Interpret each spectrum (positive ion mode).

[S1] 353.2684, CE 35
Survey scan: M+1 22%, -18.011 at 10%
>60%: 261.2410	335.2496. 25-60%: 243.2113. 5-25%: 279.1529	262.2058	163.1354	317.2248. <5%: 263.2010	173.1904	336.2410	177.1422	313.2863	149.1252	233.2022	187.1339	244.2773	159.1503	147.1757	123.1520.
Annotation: Likely formula C21H36O4 ([M+H]+, ion C21H37O4+). A better scan would help confirm this. Confidence 0.86. Observed at 40.9 min.
Fragment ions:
  173.1904: C11H25O+
  243.2113: C18H27+
  261.2410: C15H33O3+
  263.2010: C17H27O2+

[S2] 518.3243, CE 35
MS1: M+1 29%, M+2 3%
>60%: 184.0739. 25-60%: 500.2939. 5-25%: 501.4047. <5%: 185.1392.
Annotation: Best ion formula, uncertain: C26H49NO7P+. Confidence 0.74. Observed at 40.8 min.

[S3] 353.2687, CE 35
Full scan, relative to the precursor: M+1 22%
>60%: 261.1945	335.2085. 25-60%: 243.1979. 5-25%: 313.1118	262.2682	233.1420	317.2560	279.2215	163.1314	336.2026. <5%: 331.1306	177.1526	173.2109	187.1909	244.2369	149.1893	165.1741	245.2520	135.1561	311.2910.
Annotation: Composition C21H37O4+; not identified further. A better scan would help confirm this. Some main peaks are unassigned, so the spectrum may be mixed. Observed at 40.9 min.

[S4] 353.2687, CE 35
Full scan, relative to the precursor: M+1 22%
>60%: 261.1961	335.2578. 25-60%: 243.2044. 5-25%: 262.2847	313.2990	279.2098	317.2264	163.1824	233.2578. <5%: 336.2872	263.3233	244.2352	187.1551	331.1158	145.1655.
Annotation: Composition C21H37O4+; not identified further. A better scan would help confirm this. Some main peaks are unassigned, so the spectrum may be mixed. Observed at 40.9 min.

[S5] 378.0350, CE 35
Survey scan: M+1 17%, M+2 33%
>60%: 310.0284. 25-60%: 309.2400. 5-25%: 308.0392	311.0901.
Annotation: Likely inorganic or metal-containing ion. A better scan would help confirm this. Confidence 0.78. Observed at 40.9 min.

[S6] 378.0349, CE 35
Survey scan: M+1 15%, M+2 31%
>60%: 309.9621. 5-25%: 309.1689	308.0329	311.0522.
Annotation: Likely inorganic or metal-containing ion. A better scan would help confirm this. Confidence 0.78. Observed at 40.9 min.

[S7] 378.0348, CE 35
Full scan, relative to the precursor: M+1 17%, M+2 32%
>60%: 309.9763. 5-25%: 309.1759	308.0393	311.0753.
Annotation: Likely inorganic or metal-containing ion. A better scan would help confirm this. Confidence 0.78. Observed at 40.8 min.

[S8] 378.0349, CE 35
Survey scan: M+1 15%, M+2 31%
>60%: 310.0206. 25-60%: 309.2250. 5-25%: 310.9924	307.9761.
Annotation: Likely inorganic or metal-containing ion. A better scan would help confirm this. Confidence 0.78. Observed at 40.9 min.

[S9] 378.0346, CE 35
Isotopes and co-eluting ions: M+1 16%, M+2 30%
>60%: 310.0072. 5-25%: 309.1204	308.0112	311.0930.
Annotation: Likely inorganic or metal-containing ion. A better scan would help confirm this. Confidence 0.78. Observed at 40.7 min.

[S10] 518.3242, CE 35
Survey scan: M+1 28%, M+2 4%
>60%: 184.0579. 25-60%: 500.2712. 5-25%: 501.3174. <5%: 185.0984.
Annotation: Best ion formula, uncertain: C26H49NO7P+. A better scan would help confirm this. Observed at 40.7 min.

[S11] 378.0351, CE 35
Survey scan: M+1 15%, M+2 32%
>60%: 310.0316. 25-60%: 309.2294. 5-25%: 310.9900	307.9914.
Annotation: Likely inorganic or metal-containing ion. A better scan would help confirm this. Confidence 0.78. Observed at 41.0 min.

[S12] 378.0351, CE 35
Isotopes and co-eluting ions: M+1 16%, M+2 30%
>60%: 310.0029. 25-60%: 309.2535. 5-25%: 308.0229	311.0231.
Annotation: Likely inorganic or metal-containing ion. A better scan would help confirm this. Confidence 0.78. Observed at 40.8 min.

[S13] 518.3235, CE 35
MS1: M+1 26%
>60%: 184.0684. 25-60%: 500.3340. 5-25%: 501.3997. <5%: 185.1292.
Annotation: Best ion formula, uncertain: C26H49NO7P+. Some main peaks are unassigned, so the spectrum may be mixed. Observed at 40.7 min.

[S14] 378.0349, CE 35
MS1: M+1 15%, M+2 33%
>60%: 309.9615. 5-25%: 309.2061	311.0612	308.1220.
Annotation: Likely inorganic or metal-containing ion. A better scan would help confirm this. Confidence 0.78. Observed at 41.0 min.

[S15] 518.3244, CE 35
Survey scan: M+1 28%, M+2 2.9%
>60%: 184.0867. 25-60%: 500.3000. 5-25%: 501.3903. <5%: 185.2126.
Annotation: Composition C26H49NO7P+; not identified further. A better scan would help confirm this. Confidence 0.92. Observed at 40.8 min.

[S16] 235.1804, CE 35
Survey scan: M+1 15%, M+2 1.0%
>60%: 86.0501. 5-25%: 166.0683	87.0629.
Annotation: Best ion formula, uncertain: C14H23N2O+. Some main peaks are unassigned, so the spectrum may be mixed. Observed at 41.0 min.

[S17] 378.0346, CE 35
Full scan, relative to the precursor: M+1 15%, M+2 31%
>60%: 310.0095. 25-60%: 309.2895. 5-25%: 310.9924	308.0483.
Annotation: Likely inorganic or metal-containing ion. A better scan would help confirm this. Confidence 0.78. Observed at 40.8 min.

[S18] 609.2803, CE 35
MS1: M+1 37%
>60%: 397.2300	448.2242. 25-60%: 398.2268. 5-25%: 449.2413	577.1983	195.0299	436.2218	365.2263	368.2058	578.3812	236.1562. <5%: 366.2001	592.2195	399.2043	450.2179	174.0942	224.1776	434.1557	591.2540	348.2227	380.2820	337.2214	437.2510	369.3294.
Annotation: Tentatively Reserpine, COC(=O)C1C2CC3c4[nH]c5cc(OC)ccc5c4CCN3CC2CC(OC(=O)c2cc(OC)c(OC)c(OC)c2)C1OC (C33H40N2O9, [M+H]+). A better scan would help confirm this. Confidence 0.52. Observed at 41.0 min.
Fragment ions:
  195.0299: C9H7O5+
  368.2058: C19H30NO6+
  449.2413: C27H33N2O4+
Ranked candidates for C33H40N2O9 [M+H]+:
  0.52 Reserpine, COC(=O)C1C2CC3c4[nH]c5cc(OC)ccc5c4CCN3CC2CC(OC(=O)c2cc(OC)c(OC)c(OC)c2)C1OC
  0.10 Methoserpidine, COC(=O)C1C2CC3c4[nH]c5ccc(OC)cc5c4CCN3CC2CC(OC(=O)c2cc(OC)c(OC)c(OC)c2)C1OC
  0.38 other

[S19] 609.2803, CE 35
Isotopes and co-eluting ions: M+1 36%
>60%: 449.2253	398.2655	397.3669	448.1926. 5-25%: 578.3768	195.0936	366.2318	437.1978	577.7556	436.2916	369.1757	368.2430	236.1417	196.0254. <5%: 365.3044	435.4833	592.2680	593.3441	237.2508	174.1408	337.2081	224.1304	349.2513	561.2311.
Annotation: Tentatively Reserpine, COC(=O)C1C2CC3c4[nH]c5cc(OC)ccc5c4CCN3CC2CC(OC(=O)c2cc(OC)c(OC)c(OC)c2)C1OC (C33H40N2O9, [M+H]+). A better scan would help confirm this. Confidence 0.52. Observed at 40.9 min.
Fragment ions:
  195.0936: C13H11N2+
  196.0254: C8H6NO5+
  236.1417: C17H18N+
  368.2430: C20H34NO5+
  437.1978: C26H29O6+
Ranked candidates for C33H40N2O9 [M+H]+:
  0.52 Reserpine, COC(=O)C1C2CC3c4[nH]c5cc(OC)ccc5c4CCN3CC2CC(OC(=O)c2cc(OC)c(OC)c(OC)c2)C1OC
  0.10 Methoserpidine, COC(=O)C1C2CC3c4[nH]c5ccc(OC)cc5c4CCN3CC2CC(OC(=O)c2cc(OC)c(OC)c(OC)c2)C1OC
  0.38 other

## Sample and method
Listed for the study as a whole: Jatropha curcas, blank sample
Instrument: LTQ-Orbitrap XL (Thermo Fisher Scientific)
Sample metadata: isolate: KDRI2022_SE15_JC0001; dev stage: stage 1 (female flower-buds); organism: Jatropha curcas; tissue: fruit
Project: Comparison of fruit metabolites among developmental stages of Jatropha curcas
